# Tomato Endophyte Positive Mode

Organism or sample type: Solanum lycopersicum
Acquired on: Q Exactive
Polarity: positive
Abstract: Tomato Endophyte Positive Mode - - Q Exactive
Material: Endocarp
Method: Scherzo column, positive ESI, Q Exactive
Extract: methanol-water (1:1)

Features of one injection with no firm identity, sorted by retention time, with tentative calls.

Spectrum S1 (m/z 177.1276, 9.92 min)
strong (>30%): 145.029 177.128 [C12H17O+ precursor] 117.034 159.117 [C12H15+ loss of H2O] 93.070 [C7H9+ loss of C5H8O]
medium (5-30%): 133.101 [C10H13+ loss of C2H4O] 89.039 [C7H5+ loss of C5H12O] 149.060 81.070 [C6H9+ loss of C6H8O] 91.054 [C7H7+ loss of C5H10O] 131.086 [C10H11+ loss of C2H6O] 79.055 [C6H7+ loss of C6H10O] 117.070 [C9H9+ loss of C3H8O] 107.086 [C8H11+ loss of C4H6O] 149.133 [C11H17+ loss of CO] 105.070 [C8H9+ loss of C4H8O] 121.101 [C9H13+ loss of C3H4O] 135.117 [C10H15+ loss of C2H2O] 135.044 95.049 [C6H7O+ loss of C6H10] 134.036 95.086 [C7H11+ loss of C5H6O] 135.081 [C9H11O+ loss of C3H6] 119.086 [C9H11+ loss of C3H6O] 97.065 [C6H9O+ loss of C6H8]
weak (<5%): 163.039 121.065 [C8H9O+ loss of C4H8] 149.097 [C10H13O+ loss of C2H4] 109.065 107.049 81.034 83.049 103.054 83.086 111.081 162.032
Annotation: Composition C12H17O+; not identified further. Estimated probability 1.00.

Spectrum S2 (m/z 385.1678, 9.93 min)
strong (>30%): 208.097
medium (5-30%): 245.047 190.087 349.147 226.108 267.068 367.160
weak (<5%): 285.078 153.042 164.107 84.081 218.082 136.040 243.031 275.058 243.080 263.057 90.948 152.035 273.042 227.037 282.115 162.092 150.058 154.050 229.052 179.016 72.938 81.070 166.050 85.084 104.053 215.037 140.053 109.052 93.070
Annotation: Likely iron adduct ion: FeC18H33O5+. A better scan would help confirm this. Estimated probability 0.74.

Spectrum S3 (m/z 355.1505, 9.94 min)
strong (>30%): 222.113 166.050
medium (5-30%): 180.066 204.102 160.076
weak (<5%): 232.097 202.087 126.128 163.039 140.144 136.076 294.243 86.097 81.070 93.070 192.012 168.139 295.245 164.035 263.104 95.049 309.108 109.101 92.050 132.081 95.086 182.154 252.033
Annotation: Tentative formulas, best first: C16H23N2O7+ (92% of fragment height). The first would be C16H22N2O7 as [M+H]+. Assuming C16H23N2O7+: fragment formulas: 232.097 C13H14NO3+, 222.113 C12H16NO3+, 204.102 C12H14NO2+, 202.087 C12H12NO2+, 180.066 C9H10NO3+, 166.050 C8H8NO3+, 160.076 C10H10NO+, 126.128 C8H16N+. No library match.

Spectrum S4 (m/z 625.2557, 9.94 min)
strong (>30%): 325.107 [C19H17O5+] 351.087 [C20H15O6+] 307.096 [C19H15O4+] 121.065 [C8H9O+]
medium (5-30%): 462.192 [C27H28NO6+] 293.081 [C18H13O4+] 265.086 [C17H13O3+] 292.073 [C18H12O4+•] 201.055 [C12H9O3+] 308.068 [C18H12O5+•] 323.092 [C19H15O5+] 233.060 [C16H9O2+] 250.063 137.060 [C8H9O2+] 237.091 [C16H13O2+] 205.065 [C15H9O+] 278.057 138.091 [C8H12NO+]
weak (<5%): 186.031 93.070 [C7H9+] 264.078 164.071 [C9H10NO2+] 279.102 [C18H15O3+] 336.063 297.112 247.076 310.083 91.054 447.349 222.068 251.070 149.060 143.049 488.173 95.050 234.068
Annotation: [M+H]+ of C36H36N2O8; best candidate, uncertain: Grossamide or its isomer, COc1cc(C2Oc3c(OC)cc(C=CC(=O)NCCc4ccc(O)cc4)cc3C2C(=O)NCCc2ccc(O)cc2)ccc1O. Estimated probability 0.54.
Ranked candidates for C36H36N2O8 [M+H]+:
Grossamide or its isomer, COc1cc(C2Oc3c(OC)cc(C=CC(=O)NCCc4ccc(O)cc4)cc3C2C(=O)NCCc2ccc(O)cc2)ccc1O (54%)
COc1cc(C=C(C(=O)NCCc2ccc(O)cc2)C(=Cc2ccc(O)c(OC)c2)C(=O)NCCc2ccc(O)cc2)ccc1O (3%)
other (43%)

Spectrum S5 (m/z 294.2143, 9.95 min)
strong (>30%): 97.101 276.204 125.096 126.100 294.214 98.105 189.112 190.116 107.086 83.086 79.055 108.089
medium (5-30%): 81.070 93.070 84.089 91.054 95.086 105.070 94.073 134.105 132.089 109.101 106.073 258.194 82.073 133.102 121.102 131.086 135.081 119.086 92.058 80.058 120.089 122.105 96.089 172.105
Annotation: Composition C18H29O3+; not identified further. What was isolated is the M+1 isotope of that ion.

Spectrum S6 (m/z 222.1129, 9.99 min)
strong (>30%): 222.113 [C12H16NO3+ precursor] 119.049 [C8H7O+] 178.123 [C11H16NO+ loss of CO2] 91.054 [C7H7+]
medium (5-30%): 135.044 [C8H7O2+ loss of C4H9NO] 166.050 [C8H8NO3+ loss of C4H8] 163.039 [C9H7O3+ loss of C3H9N] 118.041 [C8H6O+•] 93.070 [C7H9+] 204.147 94.073 107.049 [C7H7O+] 180.066 [C9H10NO3+ loss of C3H6]
weak (<5%): 176.152 120.089 186.136 162.136 121.065 [C8H9O+] 119.086 [C9H11+] 79.055 [C6H7+] 154.050 [C7H8NO3+ loss of C5H8] 92.058 95.049 [C6H7O+] 81.070 [C6H9+] 164.035 [C8H6NO3+ loss of C4H10] 217.076 124.084 80.058 96.089 95.086 122.105 110.060 134.105 82.074 138.100 106.074
Annotation: Likely formula C12H15NO3 ([M+H]+, ion C12H16NO3+). Estimated probability 0.75.

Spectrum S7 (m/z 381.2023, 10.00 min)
strong (>30%): 208.097 [C11H14NO3+]
medium (5-30%): 190.087 [C11H12NO2+] 86.097 [C5H12N+] 222.133 218.082 [C12H12NO3+]
weak (<5%): 146.118 [C7H16NO2+] 153.042 221.129 [C12H17N2O2+] 164.107 268.116 136.040 222.113 159.081 291.170 152.034 336.230 112.075 166.050 209.115 154.050 91.054 84.080 309.169 123.080 236.165 110.060 126.091 209.079 163.099 109.052 234.114 97.064 147.080
Annotation: Best ion formula, uncertain: C19H29N2O6+. Estimated probability 0.53.

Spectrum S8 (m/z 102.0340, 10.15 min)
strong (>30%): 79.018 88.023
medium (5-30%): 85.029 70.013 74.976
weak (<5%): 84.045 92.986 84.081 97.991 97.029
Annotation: No confident formula. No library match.

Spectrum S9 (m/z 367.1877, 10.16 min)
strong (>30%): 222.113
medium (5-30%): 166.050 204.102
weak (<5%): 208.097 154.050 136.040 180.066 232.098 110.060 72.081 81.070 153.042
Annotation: Tentative formulas, best first: C18H27N2O6+ (100% of fragment height). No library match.

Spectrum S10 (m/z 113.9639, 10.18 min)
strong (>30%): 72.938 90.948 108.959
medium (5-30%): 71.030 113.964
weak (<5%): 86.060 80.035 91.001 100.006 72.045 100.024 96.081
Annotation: Likely iron adduct ion: FeC2H4NO+. Estimated probability 0.97.

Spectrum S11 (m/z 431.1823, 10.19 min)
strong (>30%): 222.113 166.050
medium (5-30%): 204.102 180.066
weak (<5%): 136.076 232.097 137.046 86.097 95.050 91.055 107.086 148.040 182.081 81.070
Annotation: Tentative formulas, best first: C22H27N2O7+ (95% of fragment height). The first would be C22H26N2O7 as [M+H]+. Assuming C22H27N2O7+: main product ions: 232.097 C13H14NO3+, 222.113 C12H16NO3+, 204.102 C12H14NO2+, 180.066 C9H10NO3+, 166.050 C8H8NO3+, 136.076 C8H10NO+. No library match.

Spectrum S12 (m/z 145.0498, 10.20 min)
strong (>30%): 121.966 99.044 [C5H7O2+ loss of CH2O2]
medium (5-30%): 127.039 [C6H7O3+ loss of H2O] 71.050 [C4H7O+ loss of C2H2O3] 145.050 [C6H9O4+ precursor] 85.029 [C4H5O2+ loss of C2H4O2] 103.956 81.034 [C5H5O+ loss of CH2O2 + H2O] 117.070 100.076
weak (<5%): 105.070 117.034 115.054 130.078 115.039 91.054 89.039 97.028 101.024 71.013
Annotation: Composition C6H9O4+; not identified further. Estimated probability 1.00.

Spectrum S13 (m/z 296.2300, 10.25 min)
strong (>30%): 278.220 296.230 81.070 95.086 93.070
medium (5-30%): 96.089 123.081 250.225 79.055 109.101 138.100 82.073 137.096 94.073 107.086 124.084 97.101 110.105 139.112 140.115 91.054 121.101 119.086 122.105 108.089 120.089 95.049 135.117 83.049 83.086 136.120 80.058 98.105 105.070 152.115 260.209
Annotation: Composition C18H31O3+; not identified further. What was isolated is the M+1 isotope of that ion. Estimated probability 0.96.

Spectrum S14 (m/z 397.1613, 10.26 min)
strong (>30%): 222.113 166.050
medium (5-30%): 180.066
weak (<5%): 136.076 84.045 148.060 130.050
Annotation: Tentative formulas, best first: C18H25N2O8+ (100% of fragment height). The first would be C18H24N2O8 as [M+H]+. Assuming C18H25N2O8+: assigned ions: 222.113 C12H16NO3+, 180.066 C9H10NO3+, 166.050 C8H8NO3+. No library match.

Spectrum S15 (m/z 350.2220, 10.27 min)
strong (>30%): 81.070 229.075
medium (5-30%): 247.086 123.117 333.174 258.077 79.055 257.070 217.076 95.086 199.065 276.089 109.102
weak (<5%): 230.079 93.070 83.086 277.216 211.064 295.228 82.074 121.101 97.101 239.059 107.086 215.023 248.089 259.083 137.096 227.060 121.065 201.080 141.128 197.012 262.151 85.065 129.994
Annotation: Fragments with one fitting formula: 123.117 C9H15+, 109.102 C8H13+, 95.086 C7H11+, 81.070 C6H9+, 79.055 C6H7+. No confident formula. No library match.
